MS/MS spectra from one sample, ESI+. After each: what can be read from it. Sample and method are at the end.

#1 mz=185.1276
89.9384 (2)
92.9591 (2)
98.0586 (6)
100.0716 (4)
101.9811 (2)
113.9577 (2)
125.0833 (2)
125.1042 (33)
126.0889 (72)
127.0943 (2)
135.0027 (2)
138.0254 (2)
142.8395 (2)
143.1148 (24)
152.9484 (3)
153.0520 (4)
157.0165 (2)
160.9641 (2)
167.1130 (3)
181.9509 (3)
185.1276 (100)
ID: Ion formula C9H17N2O2+; adduct and structure open. A better scan would help confirm this. Much of the strong signal is not assigned to this ion. RT = 74 s

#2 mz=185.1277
83.0825 (2)
87.0379 (1)
98.0601 (2) C5H8NO+ loss of C4H9NO
100.0715 (5)
125.0572 (2)
125.1055 (14) C7H13N2+ loss of C2H4O2
126.0891 (43) C7H12NO+ (*CCCN1CCCC1=O)
127.0886 (3)
128.9351 (1)
139.1098 (1)
141.9563 (1)
143.1148 (12)
143.9922 (2)
145.9311 (2)
154.9363 (1)
161.9476 (1)
161.9662 (2)
163.0052 (1)
163.9404 (1)
167.1150 (1)
172.9675 (1)
185.1283 (100) precursor
ID: Likely N-[3-(2-oxopyrrolidin-1-yl)propyl]acetamide, CC(=O)NCCCN1CCCC1=O (C9H16N2O2, [M+H]+). A better scan would help confirm this. (p = 0.72). RT = 74 s.
Possible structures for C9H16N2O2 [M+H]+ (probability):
  72% N-[3-(2-oxopyrrolidin-1-yl)propyl]acetamide, CC(=O)NCCCN1CCCC1=O
  28% none of these

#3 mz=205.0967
142.0629 (5) C10H8N+ loss of CH5NO2
144.0730 (6)
145.0252 (4)
146.0609 (16) C9H8NO+ loss of C2H5NO
147.0634 (4)
157.9972 (4)
159.0865 (14)
177.9661 (3)
182.0117 (4)
188.0696 (100) C11H10NO2+ loss of NH3
195.1012 (7)
ID: Likely Tryptophan, NC(Cc1c[nH]c2ccccc12)C(=O)O (C11H12N2O2, [M+H]+). Class: Indoles and derivatives. A better scan would help confirm this. (p = 0.79). RT = 79 s.
Possible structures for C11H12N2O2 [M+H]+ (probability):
  79% Tryptophan, NC(Cc1c[nH]c2ccccc12)C(=O)O
  21% none of these

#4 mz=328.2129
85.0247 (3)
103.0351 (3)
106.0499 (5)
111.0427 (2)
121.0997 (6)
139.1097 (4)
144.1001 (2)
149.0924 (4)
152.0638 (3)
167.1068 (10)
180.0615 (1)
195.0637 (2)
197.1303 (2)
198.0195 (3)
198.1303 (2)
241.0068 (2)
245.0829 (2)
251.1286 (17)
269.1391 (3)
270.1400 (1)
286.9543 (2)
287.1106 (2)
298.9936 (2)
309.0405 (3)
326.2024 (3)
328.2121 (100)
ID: Precursor loses C3H9N to 269.1391. Candidate ion formulas, none certain: C17H30NO5+, score 0.34. RT = 123 s

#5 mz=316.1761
85.0217 (4)
85.0634 (6) C5H9O+
86.0921 (9)
131.0250 (6)
137.0594 (6) C8H9O2+ (*COC(=O)c1ccccc1)
144.1006 (6)
149.0575 (100) C9H9O2+ (*CCOC(=O)c1ccccc1)
150.0599 (10)
151.0753 (6) C9H11O2+ (*CCOC(=O)c1ccccc1)
155.0670 (12)
177.9490 (5)
207.9896 (7)
212.9398 (7)
216.8934 (4)
220.0748 (5)
230.9203 (7)
236.0245 (8)
252.9153 (7)
256.1577 (6)
260.1483 (5) C12H22NO5+ loss of C3H4O
269.0184 (6)
270.0449 (6)
275.9795 (8)
296.0904 (6)
299.1701 (5)
316.1737 (74) precursor
ID: Likely 2-[2-[2-(2-hydroxyethoxy)ethoxy]ethoxy]ethyl benzoate, O=C(OCCOCCOCCOCCO)c1ccccc1 (C15H22O6, [M+NH4]+). A better scan would help confirm this. (p = 0.70). RT = 126 s.
Possible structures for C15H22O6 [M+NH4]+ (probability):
  70% 2-[2-[2-(2-hydroxyethoxy)ethoxy]ethoxy]ethyl benzoate, O=C(OCCOCCOCCOCCO)c1ccccc1
  30% none of these

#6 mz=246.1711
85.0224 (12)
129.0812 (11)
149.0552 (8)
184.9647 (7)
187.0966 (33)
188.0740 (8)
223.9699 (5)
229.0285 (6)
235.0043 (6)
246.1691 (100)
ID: Ion formula C12H24NO4+; adduct and structure open. A better scan would help confirm this. RT = 126 s

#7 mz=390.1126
94.0614 (3)
113.9982 (100)
115.0009 (4)
115.9945 (3)
134.0336 (3)
152.0678 (2)
166.0478 (19) C8H8NO3+
184.0420 (19) C8H10NO2S+
190.0495 (13) C10H8NO3+
194.0256 (2)
207.0342 (5)
208.0423 (69) C10H10NO2S+
209.0452 (7)
210.0395 (2)
ID: Ion formula C18H20N3O5S+; adduct and structure open. Class: Lactams. (p = 1.00). RT = 133 s

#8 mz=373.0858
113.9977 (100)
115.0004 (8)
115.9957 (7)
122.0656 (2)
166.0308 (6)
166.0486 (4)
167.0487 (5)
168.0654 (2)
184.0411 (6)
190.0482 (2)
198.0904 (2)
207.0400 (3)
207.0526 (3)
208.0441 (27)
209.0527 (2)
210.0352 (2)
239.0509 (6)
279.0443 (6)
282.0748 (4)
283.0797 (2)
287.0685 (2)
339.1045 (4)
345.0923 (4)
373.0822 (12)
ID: Ion formula probably C18H17N2O5S+. Another ion of the same compound would help confirm this. RT = 133 s

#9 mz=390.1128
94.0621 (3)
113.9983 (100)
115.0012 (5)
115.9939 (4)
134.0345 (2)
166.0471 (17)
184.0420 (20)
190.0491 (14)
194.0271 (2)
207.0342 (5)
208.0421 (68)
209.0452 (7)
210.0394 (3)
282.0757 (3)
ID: Ion formula C18H20N3O5S+; adduct and structure open. RT = 134 s

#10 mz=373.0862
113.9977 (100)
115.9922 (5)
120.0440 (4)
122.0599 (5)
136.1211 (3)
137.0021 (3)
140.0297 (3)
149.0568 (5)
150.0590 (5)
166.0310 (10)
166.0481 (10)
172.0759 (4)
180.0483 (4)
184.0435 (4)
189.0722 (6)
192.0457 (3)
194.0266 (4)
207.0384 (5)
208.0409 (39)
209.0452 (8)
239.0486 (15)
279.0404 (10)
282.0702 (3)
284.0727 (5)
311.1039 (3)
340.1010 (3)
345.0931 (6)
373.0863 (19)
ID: Ion formula C18H17N2O5S+; adduct and structure open. Another ion of the same compound would help confirm this. RT = 134 s

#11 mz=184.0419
75.9412 (3)
94.0616 (10)
104.0493 (3)
109.9985 (15)
138.0397 (15)
141.9567 (5)
154.0484 (3)
159.9681 (4)
160.9736 (3)
161.0650 (9)
166.0318 (100) C8H8NOS+ loss of H2O
167.0361 (8)
177.9496 (4)
184.0424 (25) precursor
ID: Ion formula probably C8H10NO2S+. May be an in-source fragment. (p = 0.82). RT = 134 s

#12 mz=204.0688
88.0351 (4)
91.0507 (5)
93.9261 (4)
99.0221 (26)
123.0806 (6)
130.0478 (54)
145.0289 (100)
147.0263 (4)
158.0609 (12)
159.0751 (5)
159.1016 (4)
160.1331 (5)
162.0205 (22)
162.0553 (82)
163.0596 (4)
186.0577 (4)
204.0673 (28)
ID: Reads as calcium adduct ion (CaC8H15NONa+). (p = 0.53). RT = 136 s

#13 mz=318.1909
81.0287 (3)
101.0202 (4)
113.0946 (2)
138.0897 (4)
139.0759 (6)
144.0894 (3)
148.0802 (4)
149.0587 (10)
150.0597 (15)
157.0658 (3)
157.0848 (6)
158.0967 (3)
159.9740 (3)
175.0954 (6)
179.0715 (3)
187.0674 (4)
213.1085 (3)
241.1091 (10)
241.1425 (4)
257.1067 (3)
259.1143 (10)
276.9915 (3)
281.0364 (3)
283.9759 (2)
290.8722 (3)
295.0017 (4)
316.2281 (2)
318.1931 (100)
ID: Ion formula probably C15H28NO6+. A better scan would help confirm this. RT = 139 s

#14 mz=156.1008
93.0666 (4)
109.0622 (3)
113.9587 (5)
125.0020 (4)
138.0869 (4)
139.0431 (6)
139.0735 (100) C8H11O2+ loss of NH3
140.0721 (11)
156.0998 (59) precursor
ID: Ion formula probably C8H14NO2+. (p = 0.81). RT = 139 s

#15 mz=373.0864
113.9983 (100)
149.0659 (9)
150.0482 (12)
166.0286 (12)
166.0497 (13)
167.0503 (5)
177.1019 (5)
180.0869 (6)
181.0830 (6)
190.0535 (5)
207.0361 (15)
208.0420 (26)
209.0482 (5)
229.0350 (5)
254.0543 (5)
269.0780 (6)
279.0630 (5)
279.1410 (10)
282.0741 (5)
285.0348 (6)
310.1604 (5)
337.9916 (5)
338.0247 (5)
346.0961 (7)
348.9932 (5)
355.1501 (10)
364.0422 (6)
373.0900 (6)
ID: Ion formula C18H17N2O5S+; adduct and structure open. Another ion of the same compound would help confirm this. RT = 141 s

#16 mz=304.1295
129.0632 (14)
130.0628 (100) C9H8N+
131.0658 (7)
147.0757 (19) C5H11N2O3+
158.0591 (18) C10H8NO+
159.0664 (2)
175.0874 (4) C10H11N2O+
241.0982 (7) C14H13N2O2+ loss of CH5NO2
258.1178 (2)
286.1197 (3)
287.1040 (7) C15H15N2O4+ loss of NH3
302.1990 (2)
304.1290 (21) precursor
ID: [M+H]+ of C15H17N3O4; best candidate, uncertain: indol-3-ylacetylglutamine, NC(=O)CCC(NC(=O)Cc1c[nH]c2ccccc12)C(=O)O. Class: Carboxylic acids and derivatives. (p = 0.66). RT = 142 s.
Possible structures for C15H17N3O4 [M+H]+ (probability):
  66% indol-3-ylacetylglutamine, NC(=O)CCC(NC(=O)Cc1c[nH]c2ccccc12)C(=O)O
  5% NC(=O)CCC(NC(=O)Cc1cc2ccccc2[nH]1)C(=O)O
  29% none of these

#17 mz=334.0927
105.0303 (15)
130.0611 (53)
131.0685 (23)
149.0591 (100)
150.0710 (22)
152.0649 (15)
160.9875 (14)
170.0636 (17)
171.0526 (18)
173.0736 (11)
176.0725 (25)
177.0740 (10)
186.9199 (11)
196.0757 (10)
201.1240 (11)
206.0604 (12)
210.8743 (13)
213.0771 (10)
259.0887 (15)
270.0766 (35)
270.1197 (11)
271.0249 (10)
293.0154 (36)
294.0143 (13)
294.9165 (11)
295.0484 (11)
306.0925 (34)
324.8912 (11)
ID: Ion formula probably C16H16NO7+. A better scan would help confirm this. RT = 145 s

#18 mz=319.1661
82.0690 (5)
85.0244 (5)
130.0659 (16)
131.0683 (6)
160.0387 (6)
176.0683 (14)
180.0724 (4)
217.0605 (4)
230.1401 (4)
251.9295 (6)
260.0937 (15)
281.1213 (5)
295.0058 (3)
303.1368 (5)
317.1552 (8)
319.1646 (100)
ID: Ion formula probably C17H23N2O4+. A better scan would help confirm this. RT = 149 s

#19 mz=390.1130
94.0604 (4)
113.0319 (11)
121.0719 (6)
138.0366 (7) C7H8NS+
140.0648 (11)
152.0526 (5) C8H10NS+
166.0295 (43)
167.0376 (11) C5H11O4S+
168.0424 (5)
177.0527 (7) C10H9O3+
180.0437 (5)
184.0410 (100) C8H10NO2S+
185.0494 (10)
186.0563 (20) C8H12NO2S+
187.0575 (4)
207.0731 (14)
208.0795 (9) C11H14NOS+
273.0996 (7)
283.1046 (5) C16H15N2O3+
296.0724 (8) C17H14NO2S+ loss of CH6N2O3
298.1204 (8)
301.1017 (4)
326.1151 (9)
344.1234 (17) C17H18N3O5+ loss of CH2S
345.1198 (5)
356.1283 (4)
372.1088 (4)
390.1123 (20) precursor
ID: [M+H]+ of C18H19N3O5S; probably cefprozil, CC=CC1=C(C(=O)O)N2C(=O)C(NC(=O)C(N)c3ccc(O)cc3)C2SC1 or a near isomer. Class: Lactams. (p = 0.72). RT = 154 s.
Possible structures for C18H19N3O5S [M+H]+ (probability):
  72% cefprozil, CC=CC1=C(C(=O)O)N2C(=O)C(NC(=O)C(N)c3ccc(O)cc3)C2SC1
  8% CCC1OC(=O)C2=C1CSC(C1NC(=O)C(c3ccc(O)cc3)NC1=O)N2
  5% CCC1OC(=O)C2=C1CSC1C(NC(=O)C(N)c3ccc(O)cc3)C(=O)N21
  3% NC(C(=O)NC1C(=O)N2C(C(=O)O)=C(C3CC3)CSC12)c1ccc(O)cc1
  12% none of these

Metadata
Organism: Homo sapiens
Mass spectrometer: maXis
Study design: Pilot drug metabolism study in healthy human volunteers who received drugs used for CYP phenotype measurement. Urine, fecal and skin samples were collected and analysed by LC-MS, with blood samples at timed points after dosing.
Material: urine
Clinical group: healthy
Title: DrugMetabolism
